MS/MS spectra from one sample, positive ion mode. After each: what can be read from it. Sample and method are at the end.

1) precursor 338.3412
55.0548 26 C4H7+
57.0704 55 C4H9+
69.0703 72 C5H9+
71.0859 40 C5H11+
81.0701 49 C6H9+
83.0857 90 C6H11+
85.1013 25 C6H13+
95.0856 54 C7H11+
97.1013 78 C7H13+
109.1013 30 C8H13+
111.1169 42 C8H15+
114.0914 23 C6H12NO+
121.1013 31
135.1170 35 C10H15+
149.1324 27 C11H17+
303.3040 31 C22H39+ (H2O + NH3 lost)
321.3146 39 C22H41O+ (NH3 lost)
338.3417 100 precursor
What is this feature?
Likely formula C22H43NO ([M+H]+, ion C22H44NO+). Elutes at 370 s.

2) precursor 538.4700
57.0704 16 C4H9+
59.0497 34 C3H7O+
71.0860 16 C5H11+
81.0700 20 C6H9+
85.1013 11 C6H13+
87.0442 15 C4H7O2+
89.0598 11
95.0493 11 C6H7O+
95.0856 23 C7H11+
99.0440 17 C5H7O2+
103.0755 68 C5H11O2+
119.0857 13 C9H11+
121.1012 11
147.1016 16 C7H15O3+
281.2955 36
282.2780 100 C18H36NO+
283.2818 28
299.3042 26
Identity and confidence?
Ion formula probably C29H64NO7+. This scan alone may not settle the call. Elutes at 371 s.

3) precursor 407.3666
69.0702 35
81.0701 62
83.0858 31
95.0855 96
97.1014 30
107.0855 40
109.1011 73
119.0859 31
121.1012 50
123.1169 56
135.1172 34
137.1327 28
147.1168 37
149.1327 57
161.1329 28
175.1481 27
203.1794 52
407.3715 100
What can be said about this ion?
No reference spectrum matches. Tentative formulas, best first: C30H47+, score 0.81. Under C30H47+: peaks explained: 203.1794 C15H23+, 175.1481 C13H19+, 161.1329 C12H17+, 149.1327 C11H17+, 147.1168 C11H15+, 137.1327 C10H17+, 135.1172 C10H15+, 123.1169 C9H15+, 119.0859 C9H11+, 109.1011 C8H13+, 107.0855 C8H11+, 97.1014 C7H13+, 95.0855 C7H11+, 83.0858 C6H11+, 81.0701 C6H9+, 69.0702 C5H9+. Elutes at 371 s.

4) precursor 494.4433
57.0704 16 C4H9+
59.0496 55 C3H7O+
69.0703 6 C5H9+
71.0859 21 C5H11+
81.0701 6 C6H9+
83.0857 5 C6H11+
85.1014 9 C6H13+
87.0442 18 C4H7O2+
89.0598 16
95.0857 6 C7H11+
97.1010 3
99.0444 3
103.0754 100 C5H11O2+
133.1011 4
135.1169 4
147.1017 20 C7H15O3+
163.0967 5 C7H15O4+
447.3471 4
What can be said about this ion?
Likely formula C27H56O6 ([M+NH4]+, ion C27H60NO6+). Elutes at 371 s.
Possible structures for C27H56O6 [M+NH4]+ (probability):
- CCCCCCCCCCCCCCCCOCCOCCOCCOCCOCCOC, p=0.35
- CCCCCCCCCCCCCCCCOCC(COCCOCCOCCOC)OC (in silico), p=0.03
- none of these, p=0.62

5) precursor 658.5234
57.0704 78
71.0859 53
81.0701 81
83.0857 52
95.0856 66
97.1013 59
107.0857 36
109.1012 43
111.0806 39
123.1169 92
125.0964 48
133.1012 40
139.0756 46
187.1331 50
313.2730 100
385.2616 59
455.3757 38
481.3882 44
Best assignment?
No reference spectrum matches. Tentative formulas, best first: C37H72NO8+, score 0.55. Under C37H72NO8+: fragments: 481.3882 C29H53O5+, 455.3757 C27H51O5+, 313.2730 C19H37O3+, 187.1331 C10H19O3+, 139.0756 C8H11O2+, 123.1169 C9H15+, 111.0806 C7H11O+, 109.1012 C8H13+, 107.0857 C8H11+, 97.1013 C7H13+, 95.0856 C7H11+, 83.0857 C6H11+, 81.0701 C6H9+, 71.0859 C5H11+, 57.0704 C4H9+. Elutes at 372 s.

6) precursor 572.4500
57.0704 21 C4H9+
71.0859 17 C5H11+
81.0701 31 C6H9+
83.0857 14 C6H11+
85.1012 16 C6H13+
95.0491 16 C6H7O+
95.0857 32 C7H11+
97.1012 15 C7H13+
99.0441 19 C5H7O2+
109.1012 16 C8H13+
111.0805 17 C7H11O+
123.0803 30
165.0908 17 C10H13O2+
207.1015 35 C12H15O3+
225.1123 24 C12H17O4+
309.2783 45 C20H37O2+
317.1720 100
537.4153 31 C32H57O6+ (H2O + NH3 lost)
What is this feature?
Likely formula C32H58O7 ([M+NH4]+, ion C32H62NO7+). This scan alone may not settle the call. Elutes at 372 s.

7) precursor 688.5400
55.0548 20 C4H7+
57.0704 21 C4H9+
81.0701 20 C6H9+
83.0857 28 C6H11+
95.0856 22 C7H11+
97.1013 83 C7H13+
107.0856 19 C8H11+
109.1012 19 C8H13+
125.0962 100
189.1122 80 C9H17O4+
227.1279 73 C12H19O4+
245.1383 23 C12H21O5+
341.3051 30 C21H41O3+
369.2273 53 C20H33O6+
387.2381 57 C20H35O7+
483.4058 23 C29H55O5+
511.3995 33 C30H55O6+
653.4994 22 C38H69O8+ (H2O + NH3 lost)
What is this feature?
Ion formula probably C38H74NO9+. Elutes at 372 s.

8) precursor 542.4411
57.0704 8 C4H9+
81.0701 61 C6H9+
95.0856 12 C7H11+
99.0442 15 C5H7O2+
101.0597 19 C5H9O2+
107.0854 9 C8H11+
109.1013 11 C8H13+
111.0805 21 C7H11O+
121.1012 12
129.0548 11 C6H9O3+
149.0963 20 C10H13O+
151.1123 9 C10H15O+
163.1120 19 C11H15O+
167.1068 48 C10H15O2+
191.1066 30 C12H15O2+
209.1172 100 C12H17O3+
227.1280 18 C12H19O4+
507.4049 22 C31H55O5+ (H2O + NH3 lost)
Identity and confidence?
Likely formula C31H56O6 ([M+NH4]+, ion C31H60NO6+). This scan alone may not settle the call. Elutes at 372 s.

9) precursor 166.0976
56.0500 2
81.0701 2
83.0605 24 C4H7N2+ (C4H5NO lost)
84.9460 2
85.0649 3
95.0604 3
102.9564 3
107.0605 7 C6H7N2+ (C2H5NO lost)
120.0808 3
122.0713 57 C6H8N3+ (C2H4O lost)
123.0665 4
123.0747 4
124.0870 100 C6H10N3+ (C2H2O lost)
125.0822 69
125.9722 5
138.1026 5 C7H12N3+ (CO lost)
148.0871 6 C8H10N3+ (H2O lost)
166.0976 35 precursor
Best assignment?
Likely formula C8H11N3O ([M+H]+, ion C8H12N3O+). Elutes at 373 s.
Possible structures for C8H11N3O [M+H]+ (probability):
- N-[(2-methylpyrimidin-4-yl)methyl]acetamide, CC(=O)NCc1ccnc(C)n1, p=0.05
- CC(=O)Cc1cnc(C)nc1N (in silico), p=0.05
- Cc1ncc(CCC=O)c(N)n1 (in silico), p=0.03
- none of these, p=0.87

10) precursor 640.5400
57.0340 10 C3H5O+
57.0704 29 C4H9+
59.0497 11 C3H7O+
71.0859 32 C5H11+
81.0702 11 C6H9+
83.0856 9 C6H11+
85.1014 22 C6H13+
87.0442 43 C4H7O2+
89.0598 100
95.0856 12 C7H11+
97.1011 11 C7H13+
117.0914 8 C6H13O2+
121.1011 7
131.0704 23 C6H11O3+
133.0860 47
175.0964 8 C8H15O4+
177.1127 14
447.3457 8
Annotation?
Tentatively CCCCCCCCCCCCCCCCCCOCCOCCOCCOCCOCCOCCOCCOCCO or a related isomer (C34H70O9, [M+NH4]+). Elutes at 373 s.
Possible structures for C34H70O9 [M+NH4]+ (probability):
- CCCCCCCCCCCCCCCCCCOCCOCCOCCOCCOCCOCCOCCOCCO, p=0.58
- none of these, p=0.42

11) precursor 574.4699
55.0547 9 C4H7+
57.0704 24 C4H9+
71.0858 19 C5H11+
81.0701 18 C6H9+
83.0859 12 C6H11+
85.1014 9 C6H13+
95.0855 13 C7H11+
97.1012 35 C7H13+
107.0854 9 C8H11+
125.0961 45
171.1019 10 C9H15O3+
189.1121 43 C9H17O4+
227.1280 100 C12H19O4+
245.1383 50 C12H21O5+
317.1721 33
318.1746 12
369.3371 49 C23H45O3+
539.4309 46 C32H59O6+ (H2O + NH3 lost)
What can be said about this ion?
Ion formula probably C32H64NO7+. Elutes at 374 s.

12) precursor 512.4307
55.0547 14 C4H7+
81.0700 9 C6H9+
83.0857 9 C6H11+
85.0649 34 C5H9O+
99.0441 100 C5H7O2+
101.0598 41 C5H9O2+
105.0699 12 C8H9+
113.0597 37 C6H9O2+
119.0856 8 C9H11+
129.0546 17 C6H9O3+
133.1012 47
147.1168 19 C11H15+
151.1118 14 C10H15O+
157.1012 12 C12H13+
165.1274 12 C11H17O+
175.1118 59 C12H15O+
193.1223 76 C12H17O2+
211.1329 81 C12H19O3+
Identity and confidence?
Likely formula C30H54O5 ([M+NH4]+, ion C30H58NO5+). Elutes at 375 s.

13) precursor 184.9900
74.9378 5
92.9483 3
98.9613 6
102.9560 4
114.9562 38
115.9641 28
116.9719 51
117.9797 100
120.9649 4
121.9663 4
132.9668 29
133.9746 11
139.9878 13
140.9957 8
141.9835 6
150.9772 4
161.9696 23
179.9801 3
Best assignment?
Reads as inorganic or metal-containing ion. Elutes at 375 s.

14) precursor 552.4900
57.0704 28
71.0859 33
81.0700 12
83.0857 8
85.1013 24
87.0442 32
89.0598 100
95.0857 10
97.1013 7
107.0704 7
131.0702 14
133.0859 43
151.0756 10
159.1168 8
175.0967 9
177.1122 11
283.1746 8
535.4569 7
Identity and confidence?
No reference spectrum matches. Formula: undetermined. Low-mass fragments fit 159.1168 C12H15+, 107.0704 C4H11O3+, 97.1013 C7H13+, 95.0857 C7H11+, 89.0598 C4H9O2+, 87.0442 C4H7O2+, 85.1013 C6H13+, 83.0857 C6H11+, 81.0700 C6H9+, 71.0859 C5H11+, 57.0704 C4H9+. Elutes at 375 s.

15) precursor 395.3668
57.0704 25 C4H9+
69.0702 24 C5H9+
71.0859 27 C5H11+
81.0701 69 C6H9+
83.0857 19 C6H11+
85.1013 19 C6H13+
95.0855 40 C7H11+
97.1012 20 C7H13+
105.0699 21 C8H9+
107.0855 23 C8H11+
109.1012 24 C8H13+
131.0856 18 C10H11+
133.1012 49
145.1012 74 C11H13+
147.1168 40 C11H15+
159.1170 66 C12H15+
173.1326 19 C13H17+
395.3677 100 precursor
What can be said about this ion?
Likely formula C29H50O2 ([M+H-2H2O]+, ion C29H47+). Elutes at 375 s.

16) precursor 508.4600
57.0704 30 C4H9+
71.0859 29 C5H11+
81.0701 7 C6H9+
83.0858 8 C6H11+
85.1014 27 C6H13+
87.0442 30 C4H7O2+
89.0598 100
95.0854 7 C7H11+
97.1011 8 C7H13+
107.0707 6 C4H11O3+
131.0705 18 C6H11O3+
133.0859 47
149.0961 6 C10H13O+
177.1123 9
209.1176 8
239.1492 15 C10H23O6+
447.3467 6
491.4327 13 C28H59O6+ (NH3 lost)
Annotation?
Likely formula C28H58O6 ([M+NH4]+, ion C28H62NO6+). Elutes at 376 s.
Possible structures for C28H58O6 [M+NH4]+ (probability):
- 2-[2-[2-[2-(2-octadecoxyethoxy)ethoxy]ethoxy]ethoxy]ethanol, CCCCCCCCCCCCCCCCCCOCCOCCOCCOCCOCCO, p=0.49
- none of these, p=0.51

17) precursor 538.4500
81.0701 21 C6H9+
83.0857 13 C6H11+
85.0650 32 C5H9O+
95.0856 22 C7H11+
99.0441 96 C5H7O2+
101.0598 42 C5H9O2+
113.0597 34 C6H9O2+
129.0547 15 C6H9O3+
133.1012 46
147.1170 20 C11H15+
151.1119 18 C10H15O+
175.1119 58 C12H15O+
193.1223 72 C12H17O2+
211.1329 100 C12H19O3+
281.2951 25
282.2782 74 C18H36NO+
283.2830 21
299.3054 18
What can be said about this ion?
Ion formula probably C32H60NO5+. This scan alone may not settle the call. Elutes at 377 s.

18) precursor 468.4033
57.0704 14 C4H9+
71.0859 9 C5H11+
81.0701 100 C6H9+
85.1012 9 C6H13+
87.0441 10 C4H7O2+
89.0597 11
93.0699 14 C7H9+
95.0856 21 C7H11+
97.0648 9 C6H9O+
107.0857 13 C8H11+
109.1015 11 C8H13+
133.0858 9
135.1169 35 C10H15+
149.1326 17 C11H17+
159.1169 19 C12H15+
177.1275 64 C12H17O+
195.1380 45 C12H19O2+
433.4057 10
Best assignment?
Ion formula probably C28H54NO4+. This ion alone may not settle the call. Elutes at 377 s.

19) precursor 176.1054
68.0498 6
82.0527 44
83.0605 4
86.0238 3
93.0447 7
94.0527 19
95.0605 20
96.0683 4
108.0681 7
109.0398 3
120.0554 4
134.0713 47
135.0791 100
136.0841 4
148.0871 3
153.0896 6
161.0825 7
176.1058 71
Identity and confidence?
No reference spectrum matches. Formula: undetermined. Low-mass fragments fit 68.0498 C4H6N+. Elutes at 378 s.

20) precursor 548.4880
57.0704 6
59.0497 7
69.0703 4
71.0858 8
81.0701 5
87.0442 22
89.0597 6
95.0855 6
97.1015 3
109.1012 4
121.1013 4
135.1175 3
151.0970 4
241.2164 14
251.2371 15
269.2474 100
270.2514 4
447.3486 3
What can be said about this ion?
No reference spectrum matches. Tentative formulas, best first: C31H66NO6+, score 0.64. If right, neutral C31H62O6, [M+NH4]+. Under C31H66NO6+: main product ions: 269.2474 C17H33O2+, 251.2371 C17H31O+, 241.2164 C15H29O2+, 151.0970 C6H15O4+, 109.1012 C8H13+, 95.0855 C7H11+, 87.0442 C4H7O2+, 81.0701 C6H9+, 71.0858 C5H11+, 59.0497 C3H7O+, 57.0704 C4H9+. Elutes at 378 s.

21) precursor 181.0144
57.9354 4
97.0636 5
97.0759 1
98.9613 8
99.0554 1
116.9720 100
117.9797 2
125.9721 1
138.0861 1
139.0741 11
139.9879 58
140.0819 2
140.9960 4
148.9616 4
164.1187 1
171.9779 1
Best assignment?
Reads as inorganic or metal-containing ion. Elutes at 379 s.

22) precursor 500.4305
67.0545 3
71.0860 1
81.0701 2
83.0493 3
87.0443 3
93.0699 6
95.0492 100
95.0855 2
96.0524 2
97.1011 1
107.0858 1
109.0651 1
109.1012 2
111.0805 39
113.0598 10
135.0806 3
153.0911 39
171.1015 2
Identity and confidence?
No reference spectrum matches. Tentative formulas, best first: C29H58NO5+, score 0.81. Under C29H58NO5+: assigned ions: 153.0911 C9H13O2+, 113.0598 C6H9O2+, 111.0805 C7H11O+, 95.0492 C6H7O+, 93.0699 C7H9+. Elutes at 379 s.

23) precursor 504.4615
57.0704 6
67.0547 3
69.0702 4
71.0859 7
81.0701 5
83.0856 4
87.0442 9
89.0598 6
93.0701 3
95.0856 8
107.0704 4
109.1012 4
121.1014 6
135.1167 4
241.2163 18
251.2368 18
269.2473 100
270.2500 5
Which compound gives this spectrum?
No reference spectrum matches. Tentative formulas, best first: C29H62NO5+, score 0.71. If right, neutral C29H58O5, [M+NH4]+. Under C29H62NO5+: main product ions: 269.2473 C17H33O2+, 251.2368 C17H31O+, 241.2163 C15H29O2+, 107.0704 C4H11O3+, 95.0856 C7H11+, 87.0442 C4H7O2+, 81.0701 C6H9+, 71.0859 C5H11+, 57.0704 C4H9+. Elutes at 379 s.

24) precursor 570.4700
57.0704 30 C4H9+
81.0701 81 C6H9+
87.0442 31 C4H7O2+
93.0700 33 C7H9+
95.0855 69 C7H11+
107.0856 40 C8H11+
109.1013 36 C8H13+
111.0805 32 C7H11O+
119.0855 38 C9H11+
133.1011 37
135.1169 36 C10H15+
145.1015 31 C11H13+
151.1119 100 C10H15O+
153.1275 62 C10H17O+
179.1065 34 C11H15O2+
261.1846 48 C17H25O2+
279.1948 94 C17H27O3+
297.2068 32 C17H29O4+
What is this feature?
Ion formula probably C33H64NO6+. Elutes at 380 s.

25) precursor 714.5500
57.0704 9 C4H9+
59.0496 17 C3H7O+
67.0547 12 C5H7+
81.0700 19 C6H9+
83.0857 10 C6H11+
87.0442 9 C4H7O2+
95.0856 18 C7H11+
97.1014 15 C7H13+
107.0858 17 C8H11+
109.1012 14 C8H13+
121.1014 12
123.1170 9 C9H15+
125.0959 15
133.1007 11
227.1280 19 C12H19O4+
262.2526 100 C18H32N+
516.4795 17 C34H62NO2+
534.4879 10 C34H64NO3+
What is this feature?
Tentatively the lipid HexCer 34:2;O3 (C40H75NO9, [M+H]+). Elutes at 380 s.

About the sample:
Source: Homo sapiens
MS platform: Q Exactive
Sample metadata: clinical group: healthy; material: vagina; extract: ethanol-water (9:1); method: C18 positive ESI, Q Exactive
Project: Amerindians UrbanizationGradient
